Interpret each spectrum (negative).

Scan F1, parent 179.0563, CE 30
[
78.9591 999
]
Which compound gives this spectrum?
Best ion formula, uncertain: C6H11O6-. Much of the strong signal is not assigned to this ion. The spectrum may be mixed. Elutes at 342 s.

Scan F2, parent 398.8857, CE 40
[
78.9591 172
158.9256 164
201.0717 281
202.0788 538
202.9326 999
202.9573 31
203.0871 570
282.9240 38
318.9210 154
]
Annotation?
Likely inorganic or metal-containing ion. Confidence 0.80. Elutes at 342 s.

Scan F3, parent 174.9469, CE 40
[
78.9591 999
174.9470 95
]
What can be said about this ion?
Likely inorganic or metal-containing ion. Confidence 0.80. Elutes at 343 s.

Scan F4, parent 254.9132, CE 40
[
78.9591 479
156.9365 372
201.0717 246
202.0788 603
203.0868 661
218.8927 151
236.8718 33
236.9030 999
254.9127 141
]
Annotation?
Likely inorganic or metal-containing ion. Confidence 0.80. Elutes at 343 s.

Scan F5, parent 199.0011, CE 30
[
78.9591 999 (O3P-)
180.8832 130
196.8952 49
]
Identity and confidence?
Likely formula C4H9O7P ([M-H]-, ion C4H8O7P-). Confidence 0.75. Elutes at 344 s.
Candidates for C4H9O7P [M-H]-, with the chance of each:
Erythrose 4-phosphate, O=CC(O)C(O)COP(=O)(O)O 17%
3-hydroxy-2-phosphonooxybutanoic acid, CC(O)C(OP(=O)(O)O)C(=O)O 6%
[(3R,4S)-3,4-dihydroxyoxolan-2-yl] dihydrogen phosphate, O=P(O)(O)OC1OCC(O)C1O 6%
something else 71%

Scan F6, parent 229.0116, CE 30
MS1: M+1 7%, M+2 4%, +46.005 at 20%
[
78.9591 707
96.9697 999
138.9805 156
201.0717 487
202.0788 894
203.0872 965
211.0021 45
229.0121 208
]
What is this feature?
Likely formula C5H11O8P ([M-H]-, ion C5H10O8P-). Much of the strong signal is not assigned to this ion. Elutes at 344 s.

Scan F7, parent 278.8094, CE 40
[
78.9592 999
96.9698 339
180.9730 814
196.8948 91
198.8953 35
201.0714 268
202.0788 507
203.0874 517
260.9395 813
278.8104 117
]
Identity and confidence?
Likely inorganic or metal-containing ion. Confidence 0.65. The spectrum may be mixed. Elutes at 344 s.

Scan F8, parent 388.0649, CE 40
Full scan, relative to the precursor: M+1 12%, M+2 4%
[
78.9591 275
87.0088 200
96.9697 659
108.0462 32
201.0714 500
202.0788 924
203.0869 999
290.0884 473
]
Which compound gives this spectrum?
Neutral losses: H3PO4 to 290.0884. Elutes at 345 s.

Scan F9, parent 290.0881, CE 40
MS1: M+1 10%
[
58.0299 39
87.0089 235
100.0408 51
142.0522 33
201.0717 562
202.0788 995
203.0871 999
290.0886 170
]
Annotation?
Best ion formula, uncertain: C11H16NO8-. The call may need more than this one scan. Much of the strong signal is not assigned to this ion. Elutes at 345 s.

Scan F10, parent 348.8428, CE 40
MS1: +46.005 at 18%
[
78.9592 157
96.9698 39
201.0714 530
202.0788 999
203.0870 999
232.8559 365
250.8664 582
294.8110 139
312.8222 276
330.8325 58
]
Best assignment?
Neutral losses: 2 H2O to 312.8222, 3 H2O to 294.8110, H3PO4 to 250.8664. Elutes at 345 s.

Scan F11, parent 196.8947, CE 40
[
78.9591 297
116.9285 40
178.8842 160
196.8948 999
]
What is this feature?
Likely inorganic or metal-containing ion. Confidence 0.80. Elutes at 345 s.

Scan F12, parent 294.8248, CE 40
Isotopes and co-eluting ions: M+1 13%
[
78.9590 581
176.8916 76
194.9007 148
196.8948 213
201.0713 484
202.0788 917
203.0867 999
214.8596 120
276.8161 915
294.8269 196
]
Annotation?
Likely inorganic or metal-containing ion. Confidence 0.65. Elutes at 345 s.

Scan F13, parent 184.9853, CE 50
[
67.0821 167
78.9593 999 (O3P-)
80.9654 225
83.9314 187
96.9700 498 (H2O4P- (C3H4O3 lost))
106.1472 156
135.8370 184
]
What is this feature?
Best ion formula, uncertain: C3H6O7P-. Confidence 0.66. Elutes at 346 s.
Candidates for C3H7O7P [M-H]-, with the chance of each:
3-phosphoglyceric acid, O=C(O)C(O)COP(=O)(O)O 30%
something else 70%

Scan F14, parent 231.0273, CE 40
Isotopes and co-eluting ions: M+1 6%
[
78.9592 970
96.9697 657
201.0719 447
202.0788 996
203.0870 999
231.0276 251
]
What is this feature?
Ion formula C5H12O8P-; adduct and structure open. Much of the strong signal is not assigned to this ion. Elutes at 346 s.

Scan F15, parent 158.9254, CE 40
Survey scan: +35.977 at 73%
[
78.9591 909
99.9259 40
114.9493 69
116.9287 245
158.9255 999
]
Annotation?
Likely inorganic or metal-containing ion. Confidence 0.80. Elutes at 346 s.

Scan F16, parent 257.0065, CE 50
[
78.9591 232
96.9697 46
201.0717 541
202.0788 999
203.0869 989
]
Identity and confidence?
Best ion formula, uncertain: C6H10O9P-. Another ion of the same compound would help confirm this. Much of the strong signal is not assigned to this ion. The spectrum may be mixed. Elutes at 347 s.

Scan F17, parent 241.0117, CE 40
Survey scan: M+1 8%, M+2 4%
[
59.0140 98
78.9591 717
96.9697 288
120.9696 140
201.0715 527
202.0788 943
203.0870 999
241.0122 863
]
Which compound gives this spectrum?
Likely formula C6H11O8P ([M-H]-, ion C6H10O8P-). Much of the strong signal is not assigned to this ion. Elutes at 348 s.

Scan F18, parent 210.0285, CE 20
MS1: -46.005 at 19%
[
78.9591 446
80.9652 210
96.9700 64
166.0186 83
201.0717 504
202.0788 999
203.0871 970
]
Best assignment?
Ion formula C4H9N3O5P-; adduct and structure open. Much of the strong signal is not assigned to this ion. Elutes at 348 s.

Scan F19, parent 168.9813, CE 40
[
71.0139 999 (C3H3O2- (H2O4S lost))
78.9591 289
80.9652 311 (HO3S- (C3H4O3 lost))
96.9598 73 (HO4S- (C3H4O2 lost))
96.9693 185
150.9708 624 (C3H3O5S- (H2O lost))
168.9806 778 (precursor)
]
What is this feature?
Likely 3-sulfolactic acid, O=C(O)C(O)CS(=O)(=O)O (C3H6O6S, [M-H]-). Confidence 0.76. The spectrum may be mixed. Elutes at 348 s.
Candidates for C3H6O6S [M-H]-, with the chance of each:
3-sulfolactic acid, O=C(O)C(O)CS(=O)(=O)O 76%
something else 24%

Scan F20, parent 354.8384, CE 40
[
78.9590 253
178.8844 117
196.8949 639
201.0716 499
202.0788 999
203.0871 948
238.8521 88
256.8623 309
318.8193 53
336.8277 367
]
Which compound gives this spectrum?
Neutral losses: H2O to 336.8277, H3PO4 to 256.8623. Elutes at 348 s.

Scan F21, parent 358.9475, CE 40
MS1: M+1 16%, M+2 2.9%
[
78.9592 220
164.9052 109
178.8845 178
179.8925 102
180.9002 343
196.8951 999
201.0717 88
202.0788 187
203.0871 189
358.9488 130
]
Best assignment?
Likely inorganic or metal-containing ion. Confidence 0.80. Elutes at 349 s.

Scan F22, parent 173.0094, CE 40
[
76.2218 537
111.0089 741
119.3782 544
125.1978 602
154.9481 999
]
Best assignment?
Likely formula C6H6O6 ([M-H]-, ion C6H5O6-). Much of the strong signal is not assigned to this ion. The spectrum may be mixed. Elutes at 349 s.

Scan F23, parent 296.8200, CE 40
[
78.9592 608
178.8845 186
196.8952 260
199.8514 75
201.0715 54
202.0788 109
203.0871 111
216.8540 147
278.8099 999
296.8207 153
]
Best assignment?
Likely inorganic or metal-containing ion. Confidence 0.80. Elutes at 349 s.

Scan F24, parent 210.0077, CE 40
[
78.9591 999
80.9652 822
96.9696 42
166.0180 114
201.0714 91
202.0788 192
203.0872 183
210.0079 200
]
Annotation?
Neutral losses: C5H7NO3 to 80.9652. The spectrum may be mixed. Elutes at 349 s.

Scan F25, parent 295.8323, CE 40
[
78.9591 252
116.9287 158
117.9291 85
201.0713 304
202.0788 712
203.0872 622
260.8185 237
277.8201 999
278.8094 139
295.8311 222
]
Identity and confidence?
Likely inorganic or metal-containing ion. Confidence 0.65. Elutes at 350 s.

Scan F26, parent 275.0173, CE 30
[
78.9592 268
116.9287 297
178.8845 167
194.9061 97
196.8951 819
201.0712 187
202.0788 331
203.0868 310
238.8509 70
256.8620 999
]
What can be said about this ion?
Ion formula C6H12O10P-; adduct and structure open. Much of the strong signal is not assigned to this ion. The spectrum may be mixed. Elutes at 351 s.

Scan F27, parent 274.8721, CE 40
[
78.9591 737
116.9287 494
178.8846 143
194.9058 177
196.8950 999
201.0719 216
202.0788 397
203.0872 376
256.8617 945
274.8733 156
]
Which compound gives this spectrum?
Likely inorganic or metal-containing ion. Confidence 0.80. Elutes at 351 s.

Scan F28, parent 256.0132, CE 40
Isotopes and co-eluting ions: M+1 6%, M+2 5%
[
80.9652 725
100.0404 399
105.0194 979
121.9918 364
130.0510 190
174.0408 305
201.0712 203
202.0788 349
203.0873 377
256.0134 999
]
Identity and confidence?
Candidate ion formulas, none certain: C6H10NO8S-, score 0.89. The first would be C6H11NO8S as [M-H]-. Under C6H10NO8S-: fragment formulas: 174.0408 C6H8NO5-, 130.0510 C5H8NO3-, 121.9918 C2H4NO3S-, 105.0194 C3H5O4-, 100.0404 C4H6NO2-, 80.9652 HO3S-. Elutes at 352 s.

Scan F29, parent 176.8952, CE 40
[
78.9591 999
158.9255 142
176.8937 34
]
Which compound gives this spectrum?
Likely inorganic or metal-containing ion. This scan alone may not settle the call. Confidence 0.78. The spectrum may be mixed. Elutes at 353 s.

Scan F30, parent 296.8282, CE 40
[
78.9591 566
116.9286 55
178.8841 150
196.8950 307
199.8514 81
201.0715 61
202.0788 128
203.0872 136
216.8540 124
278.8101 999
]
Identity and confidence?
Likely inorganic or metal-containing ion. Confidence 0.65. The spectrum may be mixed. Elutes at 353 s.

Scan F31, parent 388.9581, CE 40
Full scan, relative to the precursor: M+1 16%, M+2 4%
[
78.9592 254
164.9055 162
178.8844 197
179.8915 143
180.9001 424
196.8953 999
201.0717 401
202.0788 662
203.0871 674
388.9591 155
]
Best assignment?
Likely inorganic or metal-containing ion. Confidence 0.80. Elutes at 354 s.

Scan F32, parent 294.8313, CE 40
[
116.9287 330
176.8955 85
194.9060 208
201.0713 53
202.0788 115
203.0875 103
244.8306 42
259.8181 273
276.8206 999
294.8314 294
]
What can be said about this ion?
Likely inorganic or metal-containing ion. Confidence 0.80. Elutes at 355 s.

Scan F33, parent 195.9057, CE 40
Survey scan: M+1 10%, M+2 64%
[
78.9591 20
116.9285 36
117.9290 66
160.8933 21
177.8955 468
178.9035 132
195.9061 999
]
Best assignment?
Likely inorganic or metal-containing ion. Confidence 0.80. Elutes at 356 s.

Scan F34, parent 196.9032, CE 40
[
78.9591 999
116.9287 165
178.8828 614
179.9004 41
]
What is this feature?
Likely inorganic or metal-containing ion. Confidence 0.65. The spectrum may be mixed. Elutes at 356 s.

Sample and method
MS platform: Thermo Orbitrap Exploris 120
Run details: run type: pooled QC; material: Colon; chromatography: HILIC; Atlantis Premier BEH Z-HILIC Column (2.1 × 100 mm, 1.7 μm)
Dataset: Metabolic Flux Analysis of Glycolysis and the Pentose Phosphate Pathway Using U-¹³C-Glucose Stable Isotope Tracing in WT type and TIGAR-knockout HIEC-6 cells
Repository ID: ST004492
